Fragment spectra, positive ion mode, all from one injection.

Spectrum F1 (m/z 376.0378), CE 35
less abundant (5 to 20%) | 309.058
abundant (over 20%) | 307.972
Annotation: Tentative composition C15H17Cl3N3O2+. A better scan would help confirm this. Much of the strong signal is not assigned to this ion. It comes off at 29.6 min.

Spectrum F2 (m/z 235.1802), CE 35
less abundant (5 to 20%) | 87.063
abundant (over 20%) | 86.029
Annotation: Tentative composition C14H23N2O+. Much of the strong signal is not assigned to this ion. It comes off at 29.1 min.

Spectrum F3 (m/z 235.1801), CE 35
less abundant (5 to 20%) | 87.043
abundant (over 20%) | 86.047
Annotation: Tentative composition C14H23N2O+. It comes off at 29.5 min.

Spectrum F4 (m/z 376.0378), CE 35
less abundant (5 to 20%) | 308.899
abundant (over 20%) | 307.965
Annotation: Tentatively Prochloraz, CCCN(CCOc1c(Cl)cc(Cl)cc1Cl)C(=O)n1ccnc1 (C15H16Cl3N3O2, [M+H]+). A better scan would help confirm this. It comes off at 29.6 min.
Ranked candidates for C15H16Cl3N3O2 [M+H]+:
Prochloraz, CCCN(CCOc1c(Cl)cc(Cl)cc1Cl)C(=O)n1ccnc1 0.69
something else 0.31

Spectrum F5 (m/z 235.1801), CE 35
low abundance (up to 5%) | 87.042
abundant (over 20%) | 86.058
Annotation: Tentative composition C14H23N2O+. Much of the strong signal is not assigned to this ion. It comes off at 29.4 min.

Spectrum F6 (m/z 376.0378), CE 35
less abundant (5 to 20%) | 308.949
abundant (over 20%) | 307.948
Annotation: Tentative composition C15H17Cl3N3O2+. A better scan would help confirm this. Much of the strong signal is not assigned to this ion. It comes off at 29.4 min.

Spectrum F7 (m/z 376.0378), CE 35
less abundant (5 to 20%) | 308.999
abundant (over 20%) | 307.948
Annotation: Tentative composition C15H17Cl3N3O2+. A better scan would help confirm this. Much of the strong signal is not assigned to this ion. It comes off at 29.5 min.

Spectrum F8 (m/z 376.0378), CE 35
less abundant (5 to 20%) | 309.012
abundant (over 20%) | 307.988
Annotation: Tentatively Prochloraz, CCCN(CCOc1c(Cl)cc(Cl)cc1Cl)C(=O)n1ccnc1 (C15H16Cl3N3O2, [M+H]+). A better scan would help confirm this. It comes off at 29.7 min.
Ranked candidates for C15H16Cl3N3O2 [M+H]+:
Prochloraz, CCCN(CCOc1c(Cl)cc(Cl)cc1Cl)C(=O)n1ccnc1 0.69
something else 0.31

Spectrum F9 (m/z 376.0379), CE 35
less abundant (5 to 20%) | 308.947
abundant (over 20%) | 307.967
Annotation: Tentatively Prochloraz, CCCN(CCOc1c(Cl)cc(Cl)cc1Cl)C(=O)n1ccnc1 (C15H16Cl3N3O2, [M+H]+). A better scan would help confirm this. It comes off at 29.5 min.
Ranked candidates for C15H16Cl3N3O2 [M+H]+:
Prochloraz, CCCN(CCOc1c(Cl)cc(Cl)cc1Cl)C(=O)n1ccnc1 0.69
something else 0.31

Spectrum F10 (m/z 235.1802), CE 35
low abundance (up to 5%) | 87.116 [C6H15+ (loss of C8H8N2O)]
abundant (over 20%) | 86.048
Annotation: Tentative composition C14H23N2O+. It comes off at 29.3 min.

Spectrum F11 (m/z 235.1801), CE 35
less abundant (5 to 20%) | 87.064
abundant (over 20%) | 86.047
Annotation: Tentative composition C14H23N2O+. It comes off at 29.6 min.

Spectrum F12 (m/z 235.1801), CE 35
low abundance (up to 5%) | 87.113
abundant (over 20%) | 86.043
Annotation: Tentative composition C14H23N2O+. Much of the strong signal is not assigned to this ion. It comes off at 29.2 min.

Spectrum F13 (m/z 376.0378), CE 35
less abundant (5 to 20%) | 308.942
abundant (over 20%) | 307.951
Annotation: Tentative composition C15H17Cl3N3O2+. A better scan would help confirm this. Much of the strong signal is not assigned to this ion. It comes off at 29.6 min.

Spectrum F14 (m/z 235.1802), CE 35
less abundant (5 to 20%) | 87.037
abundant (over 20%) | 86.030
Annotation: Tentative composition C14H23N2O+. Much of the strong signal is not assigned to this ion. It comes off at 29.1 min.

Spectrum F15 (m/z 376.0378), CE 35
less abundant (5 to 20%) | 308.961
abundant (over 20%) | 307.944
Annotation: Tentative composition C15H17Cl3N3O2+. A better scan would help confirm this. Much of the strong signal is not assigned to this ion. It comes off at 29.5 min.

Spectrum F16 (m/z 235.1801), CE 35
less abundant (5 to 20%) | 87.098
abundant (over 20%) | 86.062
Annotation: Tentative composition C14H23N2O+. Much of the strong signal is not assigned to this ion. It comes off at 29.4 min.

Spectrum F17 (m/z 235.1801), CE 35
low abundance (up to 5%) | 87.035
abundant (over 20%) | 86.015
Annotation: Tentative composition C14H23N2O+. It comes off at 29.2 min.

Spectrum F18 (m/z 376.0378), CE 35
less abundant (5 to 20%) | 309.019 [C13H16Cl3O2+ (loss of C2HN3)]
abundant (over 20%) | 307.988
Annotation: Tentatively Prochloraz, CCCN(CCOc1c(Cl)cc(Cl)cc1Cl)C(=O)n1ccnc1 (C15H16Cl3N3O2, [M+H]+). A better scan would help confirm this. It comes off at 29.4 min.
Ranked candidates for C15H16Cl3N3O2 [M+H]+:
Prochloraz, CCCN(CCOc1c(Cl)cc(Cl)cc1Cl)C(=O)n1ccnc1 0.69
something else 0.31

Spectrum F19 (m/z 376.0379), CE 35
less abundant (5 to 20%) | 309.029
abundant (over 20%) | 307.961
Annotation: Tentative composition C15H17Cl3N3O2+. A better scan would help confirm this. Much of the strong signal is not assigned to this ion. It comes off at 29.6 min.

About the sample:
Organism listed for the study: Cucurbita maxima
Acquired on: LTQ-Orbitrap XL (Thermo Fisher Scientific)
Sample metadata: tissue: fruit; treatment: raw; isolate: KDRI2022_SE67_CM0001; organism: Cucurbita maxima
Study: LC-MS analysis of boiled squash
